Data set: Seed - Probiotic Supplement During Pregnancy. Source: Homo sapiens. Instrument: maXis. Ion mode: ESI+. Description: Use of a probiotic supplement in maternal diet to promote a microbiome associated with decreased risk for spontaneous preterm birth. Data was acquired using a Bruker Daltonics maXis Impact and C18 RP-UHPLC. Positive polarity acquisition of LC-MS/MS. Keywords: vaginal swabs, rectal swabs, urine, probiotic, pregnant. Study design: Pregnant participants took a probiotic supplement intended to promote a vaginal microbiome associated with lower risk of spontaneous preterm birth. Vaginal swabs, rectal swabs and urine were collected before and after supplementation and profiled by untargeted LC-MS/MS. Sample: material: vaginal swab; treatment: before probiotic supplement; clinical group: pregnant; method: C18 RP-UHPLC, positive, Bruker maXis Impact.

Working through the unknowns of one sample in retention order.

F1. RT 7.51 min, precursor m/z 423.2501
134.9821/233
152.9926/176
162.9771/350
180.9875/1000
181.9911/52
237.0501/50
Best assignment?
Best ion formula, uncertain: C20H40O7P+. This ion alone may not settle the call. Some main peaks are unassigned, so the spectrum may be mixed.

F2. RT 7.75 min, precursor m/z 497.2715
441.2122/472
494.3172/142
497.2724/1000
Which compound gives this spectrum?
Tentatively Lunacalcipol, C=C1C(=CC=C2CCCC3(C)C(C(C)CC=CS(=O)(=O)C(C)(C)C)=CCC23)CC(O)CC1O (C28H42O4S, [M+Na]+). A better scan would help confirm this. (p = 0.54).
Fragment ions: 441.2122 C24H34NaO4S+ (C4H8 lost); 497.2724 C28H42NaO4S+ precursor
Possible structures for C28H42O4S [M+Na]+ (probability): Lunacalcipol, C=C1C(=CC=C2CCCC3(C)C(C(C)CC=CS(=O)(=O)C(C)(C)C)=CCC23)CC(O)CC1O, p=54%; not listed, p=46%

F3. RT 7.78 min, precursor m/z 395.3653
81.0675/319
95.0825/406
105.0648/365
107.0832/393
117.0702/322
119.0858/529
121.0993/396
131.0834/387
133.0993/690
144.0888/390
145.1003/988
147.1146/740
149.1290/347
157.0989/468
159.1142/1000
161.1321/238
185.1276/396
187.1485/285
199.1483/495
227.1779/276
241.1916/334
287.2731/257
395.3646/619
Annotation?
Composition C29H47+; not identified further. A better scan would help confirm this. Some main peaks are unassigned, so the spectrum may be mixed.

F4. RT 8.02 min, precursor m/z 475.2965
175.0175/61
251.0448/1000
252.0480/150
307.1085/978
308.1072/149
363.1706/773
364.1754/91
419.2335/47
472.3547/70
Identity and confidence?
Tentatively bis(2,4-ditert-butylphenyl) hydrogen phosphate, CC(C)(C)c1ccc(OP(=O)(O)Oc2ccc(C(C)(C)C)cc2C(C)(C)C)c(C(C)(C)C)c1 (C28H43O4P, [M+H]+). Likely class: Organic phosphoric acids and derivatives. (p = 0.57).
Fragment ions: 251.0448 C12H12O4P+; 307.1085 C16H20O4P+; 363.1706 C20H28O4P+; 419.2335 C24H36O4P+ (C4H8 lost)
Possible structures for C28H43O4P [M+H]+ (probability): bis(2,4-ditert-butylphenyl) hydrogen phosphate, CC(C)(C)c1ccc(OP(=O)(O)Oc2ccc(C(C)(C)C)cc2C(C)(C)C)c(C(C)(C)C)c1, p=57%; not listed, p=43%

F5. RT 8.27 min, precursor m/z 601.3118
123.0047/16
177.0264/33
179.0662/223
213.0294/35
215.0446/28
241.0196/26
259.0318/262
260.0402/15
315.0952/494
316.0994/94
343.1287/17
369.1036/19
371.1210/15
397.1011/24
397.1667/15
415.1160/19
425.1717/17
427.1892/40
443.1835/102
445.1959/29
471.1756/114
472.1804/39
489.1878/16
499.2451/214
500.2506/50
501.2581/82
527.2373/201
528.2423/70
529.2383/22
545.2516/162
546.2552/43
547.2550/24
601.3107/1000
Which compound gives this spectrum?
Ion C28H51NaO10P+, likely [M+Na]+ of C28H51O10P; structure open. (p = 0.85).
Fragment ions: 179.0662 C8H12NaO3+; 427.1892 C19H33NaO7P+; 443.1835 C19H33NaO8P+; 471.1756 C20H33NaO9P+; 527.2373 C24H41NaO9P+ (C4H10O lost); 545.2516 C24H43NaO10P+ (C4H8 lost); 601.3107 C28H51NaO10P+ precursor

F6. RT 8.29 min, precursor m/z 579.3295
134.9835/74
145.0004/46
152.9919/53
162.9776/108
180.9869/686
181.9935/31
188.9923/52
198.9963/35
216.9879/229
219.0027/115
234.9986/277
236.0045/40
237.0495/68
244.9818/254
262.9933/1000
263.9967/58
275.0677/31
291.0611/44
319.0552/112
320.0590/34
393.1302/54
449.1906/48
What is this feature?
Best ion formula, uncertain: C28H52O10P+. (p = 0.67).
Fragment ions: 134.9835 C3H4O4P+; 162.9776 C4H4O5P+; 216.9879 C7H6O6P+; 234.9986 C7H8O7P+; 262.9933 C8H8O8P+; 291.0611 C11H16O7P+; 393.1302 C16H26O9P+; 449.1906 C20H34O9P+

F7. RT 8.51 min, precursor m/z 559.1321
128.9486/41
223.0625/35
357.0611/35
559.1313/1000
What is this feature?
Likely siloxane background ion. A better scan would help confirm this. (p = 0.93)

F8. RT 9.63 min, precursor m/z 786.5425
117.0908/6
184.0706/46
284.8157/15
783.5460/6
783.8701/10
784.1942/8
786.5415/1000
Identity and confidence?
Best ion formula, uncertain: C44H78NNaO7P+. This ion alone may not settle the call. (p = 0.76).
Fragment ions: 117.0908 C6H13O2+; 786.5415 C44H78NNaO7P+ precursor

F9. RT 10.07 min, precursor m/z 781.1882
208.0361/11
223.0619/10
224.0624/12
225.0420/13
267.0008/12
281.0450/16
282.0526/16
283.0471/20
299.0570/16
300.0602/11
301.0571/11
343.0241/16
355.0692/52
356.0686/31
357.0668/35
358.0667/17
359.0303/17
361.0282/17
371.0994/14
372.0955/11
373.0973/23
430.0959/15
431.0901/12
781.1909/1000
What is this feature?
Likely siloxane background ion. A better scan would help confirm this. (p = 0.88)

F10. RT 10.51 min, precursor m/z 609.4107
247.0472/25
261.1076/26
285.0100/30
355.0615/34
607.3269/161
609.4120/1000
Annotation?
Likely siloxane background ion. A better scan would help confirm this. (p = 0.91)

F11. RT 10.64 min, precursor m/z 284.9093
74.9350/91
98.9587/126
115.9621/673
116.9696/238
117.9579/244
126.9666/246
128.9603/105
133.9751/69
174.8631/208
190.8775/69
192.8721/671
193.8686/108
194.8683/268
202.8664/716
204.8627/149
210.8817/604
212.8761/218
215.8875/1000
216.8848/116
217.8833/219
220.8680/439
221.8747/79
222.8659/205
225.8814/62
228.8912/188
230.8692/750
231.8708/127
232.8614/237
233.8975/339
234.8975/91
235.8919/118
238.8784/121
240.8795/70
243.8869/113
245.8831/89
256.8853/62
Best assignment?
Likely inorganic or metal-containing ion. (p = 0.80)

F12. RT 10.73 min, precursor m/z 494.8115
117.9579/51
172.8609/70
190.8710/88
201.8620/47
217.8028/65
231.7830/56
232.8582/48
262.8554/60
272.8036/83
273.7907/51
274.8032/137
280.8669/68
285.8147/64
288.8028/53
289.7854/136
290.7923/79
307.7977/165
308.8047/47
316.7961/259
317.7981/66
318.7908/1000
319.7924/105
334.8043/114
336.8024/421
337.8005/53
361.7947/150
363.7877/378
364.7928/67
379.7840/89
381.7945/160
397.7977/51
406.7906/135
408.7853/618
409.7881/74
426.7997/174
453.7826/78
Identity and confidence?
Likely inorganic or metal-containing ion. (p = 0.80)

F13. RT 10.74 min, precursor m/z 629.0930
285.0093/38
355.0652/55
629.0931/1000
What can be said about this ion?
Likely siloxane background ion. A better scan would help confirm this. (p = 0.93)

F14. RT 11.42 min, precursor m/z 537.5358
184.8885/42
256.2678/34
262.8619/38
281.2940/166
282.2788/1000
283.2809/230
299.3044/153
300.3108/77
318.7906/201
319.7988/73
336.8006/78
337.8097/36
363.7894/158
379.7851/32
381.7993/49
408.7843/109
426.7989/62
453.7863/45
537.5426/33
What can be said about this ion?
[M+H]+ of C34H68N2O2; a weak lead is N-[2-(hexadecanoylamino)ethyl]hexadecanamide, CCCCCCCCCCCCCCCC(=O)NCCNC(=O)CCCCCCCCCCCCCCC or something close to it. (p = 0.64).
Fragment ions: 281.2940 C18H37N2+; 282.2788 C18H36NO+; 299.3044 C18H39N2O+; 537.5426 C34H69N2O2+ precursor
Possible structures for C34H68N2O2 [M+H]+ (probability): N-[2-(hexadecanoylamino)ethyl]hexadecanamide, CCCCCCCCCCCCCCCC(=O)NCCNC(=O)CCCCCCCCCCCCCCC, p=64%; not listed, p=36%

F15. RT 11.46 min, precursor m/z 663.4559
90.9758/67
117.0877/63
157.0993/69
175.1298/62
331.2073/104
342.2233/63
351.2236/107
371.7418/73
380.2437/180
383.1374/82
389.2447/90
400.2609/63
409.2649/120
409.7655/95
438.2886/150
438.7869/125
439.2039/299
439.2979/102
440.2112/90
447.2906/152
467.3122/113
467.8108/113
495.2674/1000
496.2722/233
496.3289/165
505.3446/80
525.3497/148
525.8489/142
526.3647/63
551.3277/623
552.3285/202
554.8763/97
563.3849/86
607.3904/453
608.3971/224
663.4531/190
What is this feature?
Tentatively Tris(2,4-di-tert-butylphenyl)phosphate, CC(C)(C)c1ccc(OP(=O)(Oc2ccc(C(C)(C)C)cc2C(C)(C)C)Oc2ccc(C(C)(C)C)cc2C(C)(C)C)c(C(C)(C)C)c1 (C42H63O4P, [M+H]+). (p = 0.55).
Fragment ions: 383.1374 C22H24O4P+; 439.2039 C26H32O4P+; 495.2674 C30H40O4P+; 505.3446 C30H50O4P+; 525.3497 C33H50O3P+; 551.3277 C34H48O4P+; 607.3904 C38H56O4P+ (C4H8 lost); 663.4531 C42H64O4P+ precursor
Possible structures for C42H63O4P [M+H]+ (probability): Tris(2,4-di-tert-butylphenyl)phosphate, CC(C)(C)c1ccc(OP(=O)(Oc2ccc(C(C)(C)C)cc2C(C)(C)C)Oc2ccc(C(C)(C)C)cc2C(C)(C)C)c(C(C)(C)C)c1, p=55%; tris(2,6-ditert-butylphenyl) phosphate, CC(C)(C)c1cccc(C(C)(C)C)c1OP(=O)(Oc1c(C(C)(C)C)cccc1C(C)(C)C)Oc1c(C(C)(C)C)cccc1C(C)(C)C, p=6%; tris(3,5-ditert-butylphenyl) phosphate, CC(C)(C)c1cc(OP(=O)(Oc2cc(C(C)(C)C)cc(C(C)(C)C)c2)Oc2cc(C(C)(C)C)cc(C(C)(C)C)c2)cc(C(C)(C)C)c1, p=6%; tris(2,5-ditert-butylphenyl) phosphate, CC(C)(C)c1ccc(C(C)(C)C)c(OP(=O)(Oc2cc(C(C)(C)C)ccc2C(C)(C)C)Oc2cc(C(C)(C)C)ccc2C(C)(C)C)c1, p=5%; tris(3,4-ditert-butylphenyl) phosphate, CC(C)(C)c1ccc(OP(=O)(Oc2ccc(C(C)(C)C)c(C(C)(C)C)c2)Oc2ccc(C(C)(C)C)c(C(C)(C)C)c2)cc1C(C)(C)C, p=4%; not listed, p=24%

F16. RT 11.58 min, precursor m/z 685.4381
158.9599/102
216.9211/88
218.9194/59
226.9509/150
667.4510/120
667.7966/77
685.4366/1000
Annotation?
Best ion formula, uncertain: C42H63NaO4P+. This ion alone may not settle the call.
